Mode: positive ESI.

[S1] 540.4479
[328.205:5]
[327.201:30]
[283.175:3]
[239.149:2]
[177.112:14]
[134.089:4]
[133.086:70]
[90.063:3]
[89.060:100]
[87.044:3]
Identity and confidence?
Tentatively CCCCCCCCCCCCCCOCCOCCOCCOCCOCCOCCOCCO or a related isomer (C28H58O8, [M+NH4]+). Class: Organooxygen compounds. (p = 0.60). Retention time: 6.5 min.
Structure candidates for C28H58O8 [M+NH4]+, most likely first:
- 0.60 CCCCCCCCCCCCCCOCCOCCOCCOCCOCCOCCOCCO
- 0.40 none of these
Peaks:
- 327.201 C14H31O8+

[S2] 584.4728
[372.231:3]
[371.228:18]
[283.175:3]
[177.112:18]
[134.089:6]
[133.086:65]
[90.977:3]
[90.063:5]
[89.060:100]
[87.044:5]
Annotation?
Tentatively CCCCCCCCCCCCCCOCCOCCOCCOCCOCCOCCOCCOCCO or a related isomer (C30H62O9, [M+NH4]+). Class: Organooxygen compounds. (p = 0.59). Retention time: 6.5 min.
Structure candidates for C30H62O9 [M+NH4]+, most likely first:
- 0.59 CCCCCCCCCCCCCCOCCOCCOCCOCCOCCOCCOCCOCCO
- 0.41 none of these
Peaks:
- 371.228 C16H35O9+
- 177.112 C8H17O4+
- 133.086 C6H13O3+
- 89.060 C4H9O2+
- 87.044 C4H7O2+

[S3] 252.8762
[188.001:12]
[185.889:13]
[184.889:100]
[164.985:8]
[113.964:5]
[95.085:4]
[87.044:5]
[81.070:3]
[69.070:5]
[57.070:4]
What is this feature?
Likely inorganic or metal-containing ion. A better scan would help confirm this. (p = 0.78). Retention time: 6.6 min.

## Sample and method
Organism: Homo sapiens
Mass spectrometer: Q Exactive
Study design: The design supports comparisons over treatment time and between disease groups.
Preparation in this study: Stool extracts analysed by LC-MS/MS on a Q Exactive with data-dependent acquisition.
Time: week 3
Clinical group: inflammatory bowel disease
Material: feces
Data set: Untargeted Metabolomics Samples UCSD
Accession: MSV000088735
